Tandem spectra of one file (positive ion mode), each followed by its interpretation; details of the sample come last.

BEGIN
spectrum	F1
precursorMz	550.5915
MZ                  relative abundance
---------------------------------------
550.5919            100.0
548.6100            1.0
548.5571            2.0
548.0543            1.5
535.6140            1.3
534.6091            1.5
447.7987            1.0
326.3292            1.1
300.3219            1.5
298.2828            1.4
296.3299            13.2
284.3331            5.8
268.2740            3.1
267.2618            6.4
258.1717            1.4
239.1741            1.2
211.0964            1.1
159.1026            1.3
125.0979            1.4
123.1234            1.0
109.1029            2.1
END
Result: Tentative composition C37H76NO+. A better scan would help confirm this. RT 8.1 min.

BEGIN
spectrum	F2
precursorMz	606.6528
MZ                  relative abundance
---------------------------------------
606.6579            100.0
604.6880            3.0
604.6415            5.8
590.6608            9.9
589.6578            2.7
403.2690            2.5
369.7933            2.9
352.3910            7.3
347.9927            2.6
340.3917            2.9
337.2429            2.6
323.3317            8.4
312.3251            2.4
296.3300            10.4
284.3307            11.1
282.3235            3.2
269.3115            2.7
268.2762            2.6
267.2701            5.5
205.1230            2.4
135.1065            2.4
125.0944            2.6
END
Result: Ranked ion formulas (unconfirmed): C41H84NO+ (50% of fragment height). RT 8.3 min.

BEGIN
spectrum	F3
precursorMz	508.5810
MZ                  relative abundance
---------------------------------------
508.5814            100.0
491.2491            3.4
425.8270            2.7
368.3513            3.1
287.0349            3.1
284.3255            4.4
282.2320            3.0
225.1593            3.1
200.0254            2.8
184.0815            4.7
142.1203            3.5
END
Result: Tentative composition C35H74N+. A better scan would help confirm this. RT 7.0 min.

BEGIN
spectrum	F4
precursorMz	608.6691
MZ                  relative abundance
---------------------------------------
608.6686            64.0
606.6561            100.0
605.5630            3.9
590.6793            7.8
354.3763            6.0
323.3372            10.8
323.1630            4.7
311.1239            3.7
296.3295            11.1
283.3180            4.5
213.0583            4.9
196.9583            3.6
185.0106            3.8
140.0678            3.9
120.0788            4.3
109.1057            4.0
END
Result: Tentative composition C41H86NO+. RT 7.9 min.

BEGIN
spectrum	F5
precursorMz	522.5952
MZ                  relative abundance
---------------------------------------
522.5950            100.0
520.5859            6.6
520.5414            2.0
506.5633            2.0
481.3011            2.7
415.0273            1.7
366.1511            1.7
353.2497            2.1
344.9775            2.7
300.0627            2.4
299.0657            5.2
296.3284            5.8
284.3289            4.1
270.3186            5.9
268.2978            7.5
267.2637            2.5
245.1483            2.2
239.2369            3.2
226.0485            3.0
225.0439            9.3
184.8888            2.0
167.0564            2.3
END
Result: Tentative composition C36H76N+. A better scan would help confirm this. RT 8.5 min.

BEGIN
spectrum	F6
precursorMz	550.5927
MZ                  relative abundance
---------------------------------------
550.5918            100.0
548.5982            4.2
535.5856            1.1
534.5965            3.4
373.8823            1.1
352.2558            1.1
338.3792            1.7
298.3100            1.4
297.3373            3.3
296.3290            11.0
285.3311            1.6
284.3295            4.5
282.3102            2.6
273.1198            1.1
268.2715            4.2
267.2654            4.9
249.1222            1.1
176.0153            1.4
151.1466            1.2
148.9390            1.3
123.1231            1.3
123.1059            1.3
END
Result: Tentative composition C37H76NO+. A better scan would help confirm this. RT 8.2 min.

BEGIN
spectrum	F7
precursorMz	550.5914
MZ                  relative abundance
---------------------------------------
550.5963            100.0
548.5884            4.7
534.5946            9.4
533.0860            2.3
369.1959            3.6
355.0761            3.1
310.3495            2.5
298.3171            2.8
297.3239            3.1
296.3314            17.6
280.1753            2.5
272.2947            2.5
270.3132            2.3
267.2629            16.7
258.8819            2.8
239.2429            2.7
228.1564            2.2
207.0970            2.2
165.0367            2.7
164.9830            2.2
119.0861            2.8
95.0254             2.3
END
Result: Tentative composition C37H76NO+. RT 7.8 min.

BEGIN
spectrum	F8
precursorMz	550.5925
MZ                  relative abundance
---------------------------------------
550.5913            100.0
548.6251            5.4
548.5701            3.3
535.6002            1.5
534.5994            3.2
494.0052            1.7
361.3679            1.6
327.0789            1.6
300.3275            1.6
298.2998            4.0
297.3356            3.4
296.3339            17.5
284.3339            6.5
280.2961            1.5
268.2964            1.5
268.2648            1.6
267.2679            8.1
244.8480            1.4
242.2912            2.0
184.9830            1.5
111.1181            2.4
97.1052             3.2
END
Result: Tentative composition C37H76NO+. A better scan would help confirm this. RT 8.3 min.

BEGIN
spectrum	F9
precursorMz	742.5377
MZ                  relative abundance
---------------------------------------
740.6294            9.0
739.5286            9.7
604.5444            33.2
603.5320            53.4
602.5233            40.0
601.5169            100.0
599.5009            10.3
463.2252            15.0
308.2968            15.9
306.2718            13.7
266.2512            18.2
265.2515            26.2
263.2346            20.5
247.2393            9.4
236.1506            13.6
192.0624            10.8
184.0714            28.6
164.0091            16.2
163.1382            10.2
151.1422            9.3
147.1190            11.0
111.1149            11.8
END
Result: Ion formula C41H77NO8P+; adduct and structure open. RT 8.6 min.

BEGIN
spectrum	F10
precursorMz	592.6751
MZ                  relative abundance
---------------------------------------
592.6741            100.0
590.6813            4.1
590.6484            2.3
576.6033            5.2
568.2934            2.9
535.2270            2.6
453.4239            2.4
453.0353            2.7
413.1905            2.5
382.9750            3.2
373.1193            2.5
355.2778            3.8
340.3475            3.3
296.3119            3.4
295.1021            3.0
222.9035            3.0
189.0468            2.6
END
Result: Tentative composition C41H86N+. A better scan would help confirm this. RT 7.1 min.

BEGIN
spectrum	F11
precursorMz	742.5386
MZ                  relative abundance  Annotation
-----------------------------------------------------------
604.5289            31.0                C38H70NO4+
603.5319            84.6
602.5156            36.2                C38H68NO4+
601.5203            100.0               C39H69O4+
599.4921            15.2
577.5094            11.0
576.5117            12.2
339.2880            10.1
308.2956            16.8                C20H38NO+
306.2769            18.6
266.2570            13.4
265.2536            33.1                C18H33O+
263.2360            23.5                C18H31O+
247.2466            12.0
184.0754            18.4                C12H10NO+
164.0079            17.7
149.1378            12.6
133.1004            9.7
123.1150            14.9
120.9692            14.3                C2H2O4P+
109.1056            13.9
97.1036             12.7
END
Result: Ion formula C41H77NO8P+; adduct and structure open. A better scan would help confirm this. RT 8.5 min.

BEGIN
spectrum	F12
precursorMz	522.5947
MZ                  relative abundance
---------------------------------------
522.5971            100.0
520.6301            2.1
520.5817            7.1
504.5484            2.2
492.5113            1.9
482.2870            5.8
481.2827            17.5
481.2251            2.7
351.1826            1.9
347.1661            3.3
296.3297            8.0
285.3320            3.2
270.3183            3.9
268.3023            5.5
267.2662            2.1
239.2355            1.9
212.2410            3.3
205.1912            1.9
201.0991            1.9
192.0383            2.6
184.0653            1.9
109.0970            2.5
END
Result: Tentative composition C36H76N+. A better scan would help confirm this. RT 8.5 min.

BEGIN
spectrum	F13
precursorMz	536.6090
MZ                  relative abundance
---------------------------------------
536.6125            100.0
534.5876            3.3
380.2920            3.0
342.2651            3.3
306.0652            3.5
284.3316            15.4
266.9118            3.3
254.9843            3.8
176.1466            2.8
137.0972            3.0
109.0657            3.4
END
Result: Tentative composition C37H78N+. A better scan would help confirm this. RT 6.6 min.

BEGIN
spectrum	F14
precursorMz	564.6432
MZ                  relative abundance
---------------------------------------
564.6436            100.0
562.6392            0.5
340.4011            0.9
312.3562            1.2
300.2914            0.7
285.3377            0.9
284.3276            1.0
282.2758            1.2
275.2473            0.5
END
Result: Tentative composition C39H82N+. RT 7.9 min.

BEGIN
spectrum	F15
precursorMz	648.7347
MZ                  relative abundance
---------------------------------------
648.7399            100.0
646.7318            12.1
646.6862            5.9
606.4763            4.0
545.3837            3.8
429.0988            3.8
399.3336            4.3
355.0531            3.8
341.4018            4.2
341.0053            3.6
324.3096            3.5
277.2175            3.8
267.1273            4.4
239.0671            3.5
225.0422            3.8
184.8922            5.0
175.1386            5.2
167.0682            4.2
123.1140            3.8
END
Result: Tentative composition C45H94N+. A better scan would help confirm this. RT 8.6 min.

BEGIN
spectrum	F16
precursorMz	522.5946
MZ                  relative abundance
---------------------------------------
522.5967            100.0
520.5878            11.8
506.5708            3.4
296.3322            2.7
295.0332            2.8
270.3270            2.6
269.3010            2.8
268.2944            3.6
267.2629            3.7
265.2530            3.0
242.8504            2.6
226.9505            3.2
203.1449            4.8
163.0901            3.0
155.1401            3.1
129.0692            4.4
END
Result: Tentative composition C36H76N+. A better scan would help confirm this. RT 8.0 min.

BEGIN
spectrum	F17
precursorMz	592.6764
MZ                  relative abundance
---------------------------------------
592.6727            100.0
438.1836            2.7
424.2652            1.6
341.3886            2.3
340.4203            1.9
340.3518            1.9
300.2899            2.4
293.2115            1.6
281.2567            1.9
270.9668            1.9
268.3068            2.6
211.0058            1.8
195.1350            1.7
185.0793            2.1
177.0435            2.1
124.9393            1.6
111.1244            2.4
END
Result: Tentative composition C41H86N+. A better scan would help confirm this. RT 7.2 min.

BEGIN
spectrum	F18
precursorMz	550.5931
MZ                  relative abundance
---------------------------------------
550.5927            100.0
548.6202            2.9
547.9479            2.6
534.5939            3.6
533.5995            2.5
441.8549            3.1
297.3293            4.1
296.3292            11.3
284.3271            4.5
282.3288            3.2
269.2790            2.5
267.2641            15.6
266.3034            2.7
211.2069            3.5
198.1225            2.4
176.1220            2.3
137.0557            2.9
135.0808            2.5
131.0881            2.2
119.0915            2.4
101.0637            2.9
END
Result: Tentative composition C37H76NO+. A better scan would help confirm this. RT 7.8 min.

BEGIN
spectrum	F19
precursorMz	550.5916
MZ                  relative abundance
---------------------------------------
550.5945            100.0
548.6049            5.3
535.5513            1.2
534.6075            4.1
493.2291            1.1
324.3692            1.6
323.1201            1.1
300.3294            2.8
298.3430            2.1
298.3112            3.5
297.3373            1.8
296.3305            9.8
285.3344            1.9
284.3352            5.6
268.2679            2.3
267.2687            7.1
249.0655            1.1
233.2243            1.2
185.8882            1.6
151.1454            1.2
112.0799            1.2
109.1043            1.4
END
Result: Tentative composition C37H76NO+. A better scan would help confirm this. RT 8.3 min.

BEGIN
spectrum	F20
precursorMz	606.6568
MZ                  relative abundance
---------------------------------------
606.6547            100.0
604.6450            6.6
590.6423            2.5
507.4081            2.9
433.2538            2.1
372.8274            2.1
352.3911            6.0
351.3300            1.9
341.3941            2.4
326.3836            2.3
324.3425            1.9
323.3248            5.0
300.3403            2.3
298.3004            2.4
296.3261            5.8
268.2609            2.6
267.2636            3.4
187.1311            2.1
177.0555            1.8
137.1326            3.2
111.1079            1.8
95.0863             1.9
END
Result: Small ions: 137.1326 C10H17+, 95.0863 C7H11+. RT 8.5 min.

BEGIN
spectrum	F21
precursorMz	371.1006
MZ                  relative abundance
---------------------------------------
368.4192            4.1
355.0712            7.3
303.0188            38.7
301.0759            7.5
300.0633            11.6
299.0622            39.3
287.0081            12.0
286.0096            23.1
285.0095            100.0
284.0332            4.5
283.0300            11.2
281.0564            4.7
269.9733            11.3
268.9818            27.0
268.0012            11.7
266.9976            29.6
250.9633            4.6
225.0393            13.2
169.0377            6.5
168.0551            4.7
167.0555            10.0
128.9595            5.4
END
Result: Reads as siloxane background ion. RT 7.7 min.

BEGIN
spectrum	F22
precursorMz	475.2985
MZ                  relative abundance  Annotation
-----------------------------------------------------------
365.1707            4.8
364.1761            22.3
363.1692            50.2
339.2133            4.8
308.1193            13.0                C16H21O4P+•
307.1098            88.2                C16H20O4P+
252.0534            10.6
251.0465            100.0               C12H12O4P+
195.0298            4.7
163.0760            6.2
154.0712            5.3
END
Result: Likely formula C28H43O4P ([M+H]+, ion C28H44O4P+). RT 7.0 min.
Ranked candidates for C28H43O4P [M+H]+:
- bis(2,4-ditert-butylphenyl) hydrogen phosphate, CC(C)(C)c1ccc(OP(=O)(O)Oc2ccc(C(C)(C)C)cc2C(C)(C)C)c(C(C)(C)C)c1 (0.30)
- bis(2,6-ditert-butylphenyl) hydrogen phosphate, CC(C)(C)c1cccc(C(C)(C)C)c1OP(=O)(O)Oc1c(C(C)(C)C)cccc1C(C)(C)C (0.07)
- CC(C)(C)CC(C)(C)c1ccc(OP(=O)(O)Oc2ccc(C(C)(C)CC(C)(C)C)cc2)cc1 (0.04)
- bis(3,5-ditert-butylphenyl) hydrogen phosphate, CC(C)(C)c1cc(OP(=O)(O)Oc2cc(C(C)(C)C)cc(C(C)(C)C)c2)cc(C(C)(C)C)c1 (0.03)
- something else (0.56)

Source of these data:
Mass spectrometer: maXis
Run details: run type: blank; method: C18 reverse phase, ESI positive, maXis Q-TOF
Title: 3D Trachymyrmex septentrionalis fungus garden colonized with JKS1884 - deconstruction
